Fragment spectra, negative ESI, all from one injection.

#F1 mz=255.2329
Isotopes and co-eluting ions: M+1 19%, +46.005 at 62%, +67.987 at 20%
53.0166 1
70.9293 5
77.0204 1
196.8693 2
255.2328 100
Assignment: Tentative composition C16H31O2-. tR 6.6 min. Collision energy 21.5.

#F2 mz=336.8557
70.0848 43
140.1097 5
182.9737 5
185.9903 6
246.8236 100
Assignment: Reads as inorganic or metal-containing ion. A better scan would help confirm this. Confidence 0.78. tR 6.6 min. Collision energy 21.5.

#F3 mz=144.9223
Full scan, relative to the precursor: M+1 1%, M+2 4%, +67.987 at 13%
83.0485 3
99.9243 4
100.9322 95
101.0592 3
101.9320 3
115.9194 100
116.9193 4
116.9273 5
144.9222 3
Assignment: Reads as inorganic or metal-containing ion. Confidence 0.80. tR 6.6 min. Collision energy 21.5.

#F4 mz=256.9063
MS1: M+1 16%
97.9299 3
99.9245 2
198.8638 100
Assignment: Reads as inorganic or metal-containing ion. A better scan would help confirm this. Confidence 0.78. tR 6.6 min. Collision energy 21.5.

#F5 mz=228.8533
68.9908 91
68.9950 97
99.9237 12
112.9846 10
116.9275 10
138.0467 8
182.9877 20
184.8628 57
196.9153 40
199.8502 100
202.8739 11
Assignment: Reads as inorganic or metal-containing ion. Confidence 0.80. The spectrum may be mixed. tR 6.6 min. Collision energy 21.5.

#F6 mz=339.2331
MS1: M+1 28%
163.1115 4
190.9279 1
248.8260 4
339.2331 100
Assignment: Ion formula C23H31O2-; adduct and structure open. tR 6.6 min. Collision energy 21.5.

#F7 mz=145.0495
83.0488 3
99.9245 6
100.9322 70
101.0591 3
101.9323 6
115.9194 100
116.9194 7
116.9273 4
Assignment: Reads as inorganic or metal-containing ion. Confidence 0.80. The spectrum may be mixed. tR 6.6 min. Collision energy 21.5.

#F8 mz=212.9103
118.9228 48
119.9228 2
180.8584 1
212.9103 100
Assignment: Reads as inorganic or metal-containing ion. Confidence 0.80. tR 6.6 min. Collision energy 21.5.

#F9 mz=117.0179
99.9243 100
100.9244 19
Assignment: Reads as inorganic or metal-containing ion. A better scan would help confirm this. Confidence 0.78. The spectrum may be mixed. tR 6.6 min. Collision energy 21.5.

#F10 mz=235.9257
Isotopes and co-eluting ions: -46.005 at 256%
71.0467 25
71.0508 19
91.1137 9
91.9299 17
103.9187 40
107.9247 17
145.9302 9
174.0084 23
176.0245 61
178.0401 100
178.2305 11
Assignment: Reads as inorganic or metal-containing ion. A better scan would help confirm this. Confidence 0.78. tR 6.6 min. Collision energy 21.5.

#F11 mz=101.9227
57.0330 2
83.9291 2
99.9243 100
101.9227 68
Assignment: Reads as inorganic or metal-containing ion. A better scan would help confirm this. Confidence 0.78. The spectrum may be mixed. tR 6.6 min. Collision energy 21.5.

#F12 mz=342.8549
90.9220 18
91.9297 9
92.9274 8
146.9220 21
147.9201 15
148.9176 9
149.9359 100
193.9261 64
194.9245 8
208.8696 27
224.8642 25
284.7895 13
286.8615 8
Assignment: Reads as inorganic or metal-containing ion. Confidence 0.80. tR 6.6 min. Collision energy 21.5.

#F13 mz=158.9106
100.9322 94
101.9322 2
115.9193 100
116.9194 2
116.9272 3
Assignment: Reads as inorganic or metal-containing ion. Confidence 0.80. The spectrum may be mixed. tR 6.6 min. Collision energy 21.5.

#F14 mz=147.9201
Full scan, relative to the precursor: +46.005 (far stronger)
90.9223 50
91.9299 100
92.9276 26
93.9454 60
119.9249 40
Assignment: Reads as inorganic or metal-containing ion. Confidence 0.80. tR 6.6 min. Collision energy 21.5.

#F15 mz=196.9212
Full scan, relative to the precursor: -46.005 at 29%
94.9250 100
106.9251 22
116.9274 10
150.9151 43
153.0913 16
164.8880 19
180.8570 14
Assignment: Reads as inorganic or metal-containing ion. Confidence 0.80. tR 6.6 min. Collision energy 21.5.

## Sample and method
Source: Solanum lycopersicum
Acquired on: Thermo Q Exactive Plus Orbitrap
Extract: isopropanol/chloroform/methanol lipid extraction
Material: roots
Strain: Moneymaker
Treatment: hypoxia (48 h waterlogging)
Method: C30 reversed phase, negative mode
Title: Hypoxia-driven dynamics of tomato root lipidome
